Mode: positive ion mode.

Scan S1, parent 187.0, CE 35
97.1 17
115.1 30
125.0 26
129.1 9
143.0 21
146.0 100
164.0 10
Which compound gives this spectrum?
Likely inorganic or metal-containing ion. This scan alone may not settle the call. (p = 0.78). tR 1.3 min.

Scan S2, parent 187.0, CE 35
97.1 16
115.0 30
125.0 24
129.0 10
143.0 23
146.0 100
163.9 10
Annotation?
Likely inorganic or metal-containing ion. This scan alone may not settle the call. (p = 0.78). tR 1.4 min.

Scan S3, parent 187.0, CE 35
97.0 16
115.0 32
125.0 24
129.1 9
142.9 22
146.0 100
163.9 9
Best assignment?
Likely inorganic or metal-containing ion. This scan alone may not settle the call. (p = 0.78). tR 1.4 min.

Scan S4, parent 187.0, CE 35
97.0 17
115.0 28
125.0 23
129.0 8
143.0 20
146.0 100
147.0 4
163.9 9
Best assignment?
Likely inorganic or metal-containing ion. This scan alone may not settle the call. (p = 0.78). tR 1.5 min.

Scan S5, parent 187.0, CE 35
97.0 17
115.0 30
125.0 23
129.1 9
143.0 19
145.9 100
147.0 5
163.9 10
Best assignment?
Likely inorganic or metal-containing ion. This scan alone may not settle the call. (p = 0.78). tR 1.5 min.

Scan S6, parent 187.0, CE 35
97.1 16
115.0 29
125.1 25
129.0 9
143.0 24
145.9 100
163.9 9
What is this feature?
Likely inorganic or metal-containing ion. This scan alone may not settle the call. (p = 0.78). tR 1.6 min.

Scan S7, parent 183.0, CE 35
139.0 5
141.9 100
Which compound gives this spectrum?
Likely inorganic or metal-containing ion. (p = 0.65). tR 1.6 min.

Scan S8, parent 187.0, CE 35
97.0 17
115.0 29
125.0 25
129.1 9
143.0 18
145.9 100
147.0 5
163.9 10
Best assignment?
Likely inorganic or metal-containing ion. This scan alone may not settle the call. (p = 0.78). tR 1.6 min.

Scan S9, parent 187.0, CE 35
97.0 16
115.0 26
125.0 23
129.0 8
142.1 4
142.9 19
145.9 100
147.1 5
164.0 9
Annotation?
Likely inorganic or metal-containing ion. This scan alone may not settle the call. (p = 0.78). tR 1.6 min.

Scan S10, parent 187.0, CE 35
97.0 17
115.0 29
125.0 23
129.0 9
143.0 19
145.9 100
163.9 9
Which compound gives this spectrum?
Likely inorganic or metal-containing ion. This scan alone may not settle the call. (p = 0.78). tR 1.7 min.

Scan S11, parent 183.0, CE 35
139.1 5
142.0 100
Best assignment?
Likely inorganic or metal-containing ion. (p = 0.65). tR 1.7 min.

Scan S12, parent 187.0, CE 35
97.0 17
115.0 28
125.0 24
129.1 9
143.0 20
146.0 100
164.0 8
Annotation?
Likely inorganic or metal-containing ion. This scan alone may not settle the call. (p = 0.78). tR 1.7 min.

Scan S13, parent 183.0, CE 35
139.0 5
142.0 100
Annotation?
Likely inorganic or metal-containing ion. (p = 0.65). tR 1.7 min.

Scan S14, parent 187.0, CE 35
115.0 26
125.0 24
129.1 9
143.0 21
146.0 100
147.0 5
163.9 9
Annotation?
Likely inorganic or metal-containing ion. This scan alone may not settle the call. (p = 0.78). tR 1.7 min.

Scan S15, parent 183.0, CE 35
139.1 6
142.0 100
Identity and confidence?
Likely inorganic or metal-containing ion. This scan alone may not settle the call. (p = 0.78). tR 1.8 min.

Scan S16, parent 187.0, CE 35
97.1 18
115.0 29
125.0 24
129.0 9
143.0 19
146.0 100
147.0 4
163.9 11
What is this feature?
Likely inorganic or metal-containing ion. This scan alone may not settle the call. (p = 0.78). tR 1.8 min.

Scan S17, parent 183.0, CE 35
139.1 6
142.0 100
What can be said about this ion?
Likely inorganic or metal-containing ion. This scan alone may not settle the call. (p = 0.78). tR 1.8 min.

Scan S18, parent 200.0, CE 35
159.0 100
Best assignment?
Likely inorganic or metal-containing ion. This scan alone may not settle the call. (p = 0.78). tR 1.8 min.

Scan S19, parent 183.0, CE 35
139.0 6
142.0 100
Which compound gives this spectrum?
Likely inorganic or metal-containing ion. (p = 0.65). tR 1.9 min.

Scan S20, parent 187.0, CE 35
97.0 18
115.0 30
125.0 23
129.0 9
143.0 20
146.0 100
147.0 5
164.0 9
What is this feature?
Likely inorganic or metal-containing ion. This scan alone may not settle the call. (p = 0.78). tR 1.9 min.

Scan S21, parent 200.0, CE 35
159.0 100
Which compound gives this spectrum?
Likely inorganic or metal-containing ion. This scan alone may not settle the call. (p = 0.78). tR 1.9 min.

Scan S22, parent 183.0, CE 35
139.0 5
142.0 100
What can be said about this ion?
Likely inorganic or metal-containing ion. (p = 0.80). tR 1.9 min.

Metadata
Listed for the study as a whole: Physcomitrium patens, blank sample
MS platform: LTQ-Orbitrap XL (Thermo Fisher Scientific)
Run details: organism: Physcomitrium patens; strain: Gransden; tissue: gametophore; treatment: 18O treatment
Study: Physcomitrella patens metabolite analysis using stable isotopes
